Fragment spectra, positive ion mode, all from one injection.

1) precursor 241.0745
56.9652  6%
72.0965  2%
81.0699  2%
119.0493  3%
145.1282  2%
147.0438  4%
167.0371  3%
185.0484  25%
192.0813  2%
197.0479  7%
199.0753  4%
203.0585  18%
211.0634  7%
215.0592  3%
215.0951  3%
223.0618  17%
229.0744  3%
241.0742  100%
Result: Precursor loses CH2O to 211.0634. Small ions: 81.0699 C6H9+. No confident formula. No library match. Observed at 222 s.

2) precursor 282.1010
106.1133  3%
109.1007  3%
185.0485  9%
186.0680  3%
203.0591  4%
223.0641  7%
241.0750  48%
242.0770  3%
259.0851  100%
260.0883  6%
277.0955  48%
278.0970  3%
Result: Reads as metal adduct ion. Observed at 222 s.

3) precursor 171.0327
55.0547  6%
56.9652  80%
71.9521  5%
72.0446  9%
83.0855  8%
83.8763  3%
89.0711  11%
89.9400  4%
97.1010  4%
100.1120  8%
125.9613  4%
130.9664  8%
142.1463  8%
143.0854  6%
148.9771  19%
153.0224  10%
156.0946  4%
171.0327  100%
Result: Precursor loses H2O to 153.0224. No confident formula. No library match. Observed at 222 s.

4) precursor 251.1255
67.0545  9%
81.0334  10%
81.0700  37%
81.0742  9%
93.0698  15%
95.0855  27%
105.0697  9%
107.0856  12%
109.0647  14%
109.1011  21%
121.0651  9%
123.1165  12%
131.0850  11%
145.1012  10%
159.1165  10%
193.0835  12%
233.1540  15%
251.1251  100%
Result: Ion C12H20NaO4+, likely [M+Na]+ of C12H20O4; structure open. Observed at 223 s.
Annotated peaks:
  251.1251 = precursor
  193.0835 = C9H14NaO3+ loss of C3H6O
  159.1165 = C12H15+ loss of H5NaO4
  145.1012 = C11H13+
  131.0850 = C10H11+
  123.1165 = C9H15+
  121.0651 = C8H9O+
  109.1011 = C8H13+
  109.0647 = C7H9O+
  107.0856 = C8H11+
  105.0697 = C8H9+
  95.0855 = C7H11+
  93.0698 = C7H9+
  81.0700 = C6H9+
  81.0334 = C5H5O+
  67.0545 = C5H7+

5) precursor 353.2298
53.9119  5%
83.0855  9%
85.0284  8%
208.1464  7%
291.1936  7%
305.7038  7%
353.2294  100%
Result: Best ion formula, uncertain: C18H34NaO5+. A better scan would help confirm this. Observed at 224 s.
Annotated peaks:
  353.2294 = precursor
  291.1936 = C16H28NaO3+ loss of C2H6O2
  85.0284 = C4H5O2+
  83.0855 = C6H11+

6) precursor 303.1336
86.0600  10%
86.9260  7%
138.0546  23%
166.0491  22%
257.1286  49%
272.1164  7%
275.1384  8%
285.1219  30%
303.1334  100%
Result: Ion C16H19N2O4+, likely [M+H]+ of C16H18N2O4; structure open. Observed at 225 s.
Annotated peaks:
  303.1334 = precursor
  275.1384 = C15H19N2O3+ loss of CO
  272.1164 = C15H16N2O3+•
  257.1286 = C15H17N2O2+ loss of CH2O2
  166.0491 = C8H8NO3+
  138.0546 = C7H8NO2+
  86.0600 = C4H8NO+

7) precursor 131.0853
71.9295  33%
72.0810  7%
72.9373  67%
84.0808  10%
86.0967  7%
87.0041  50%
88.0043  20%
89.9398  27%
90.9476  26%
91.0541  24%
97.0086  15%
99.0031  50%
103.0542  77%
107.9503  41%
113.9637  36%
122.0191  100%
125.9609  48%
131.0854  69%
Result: Precursor loses C2H4 to 103.0542. Small ions: 103.0542 C8H7+, 91.0541 C7H7+. Possible markers: 91.0541 (benzyl or tropylium). No confident formula. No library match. Observed at 225 s.

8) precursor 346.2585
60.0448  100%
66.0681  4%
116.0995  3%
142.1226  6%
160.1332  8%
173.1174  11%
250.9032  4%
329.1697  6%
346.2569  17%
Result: Best ion formula, uncertain: C18H36NO5+. A better scan would help confirm this. Observed at 227 s.
Annotated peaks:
  346.2569 = precursor
  173.1174 = C9H17O3+
  160.1332 = C8H18NO2+
  142.1226 = C8H16NO+
  60.0448 = C2H6NO+

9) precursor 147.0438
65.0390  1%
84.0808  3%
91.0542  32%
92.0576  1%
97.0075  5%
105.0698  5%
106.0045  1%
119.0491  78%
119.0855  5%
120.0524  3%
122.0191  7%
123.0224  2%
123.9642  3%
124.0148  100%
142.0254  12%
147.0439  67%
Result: The ion is C9H7O2+. Observed at 228 s.

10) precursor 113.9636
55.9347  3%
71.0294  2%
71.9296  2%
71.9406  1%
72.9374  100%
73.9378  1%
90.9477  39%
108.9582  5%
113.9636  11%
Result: Reads as iron adduct ion (FeC2H4NO+). Observed at 229 s.

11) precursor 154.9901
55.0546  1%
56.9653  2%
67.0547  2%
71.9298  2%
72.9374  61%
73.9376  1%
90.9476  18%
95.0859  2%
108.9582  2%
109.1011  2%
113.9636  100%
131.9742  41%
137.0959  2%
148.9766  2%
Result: Reads as inorganic or metal-containing ion. Observed at 229 s.

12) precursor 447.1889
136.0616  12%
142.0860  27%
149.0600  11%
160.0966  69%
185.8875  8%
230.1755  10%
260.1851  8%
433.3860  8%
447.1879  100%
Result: Best ion formula, uncertain: C24H28N2NaO5+. A better scan would help confirm this. Observed at 230 s.
Annotated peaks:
  447.1879 = precursor
  160.0966 = C7H14NO3+
  149.0600 = C9H9O2+
  142.0860 = C7H12NO2+

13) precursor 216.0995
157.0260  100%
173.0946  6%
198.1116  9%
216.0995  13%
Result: Best ion formula, uncertain: C11H15NNaO2+. A better scan would help confirm this. Observed at 233 s.
Annotated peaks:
  216.0995 = precursor
  157.0260 = C8H6NaO2+ loss of C3H9N

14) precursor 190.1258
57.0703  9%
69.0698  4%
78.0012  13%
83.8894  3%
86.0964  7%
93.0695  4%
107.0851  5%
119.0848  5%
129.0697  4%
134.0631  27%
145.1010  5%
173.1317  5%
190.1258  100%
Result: Ion C9H20NOS+, likely [M+H]+ of C9H19NOS; structure open. Observed at 241 s.
Annotated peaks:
  190.1258 = precursor
  134.0631 = C5H12NOS+ loss of C4H8
  107.0851 = C8H11+ loss of CH9NOS
  93.0695 = C7H9+ loss of C2H11NOS
  86.0964 = C5H12N+
  78.0012 = CH4NOS+
  69.0698 = C5H9+
  57.0703 = C4H9+

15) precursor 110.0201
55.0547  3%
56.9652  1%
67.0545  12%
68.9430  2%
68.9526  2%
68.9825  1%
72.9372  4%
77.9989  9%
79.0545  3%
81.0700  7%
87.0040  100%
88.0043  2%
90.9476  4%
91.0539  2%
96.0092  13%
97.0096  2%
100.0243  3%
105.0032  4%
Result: No confident formula. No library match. Observed at 243 s.

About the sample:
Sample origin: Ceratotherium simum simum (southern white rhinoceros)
Instrument: Q Exactive
Run details: method: C18 reverse phase, positive ESI, Q Exactive; health: healthy; setting: zoo; extract: methanol-water (1:1); sex: female; material: feces; latitude and longitude as deposited: 32.88 N, 117.23 W
Data set: SD Zoo - Rhino fecal samples 2019
Keywords: Rhino, fecal
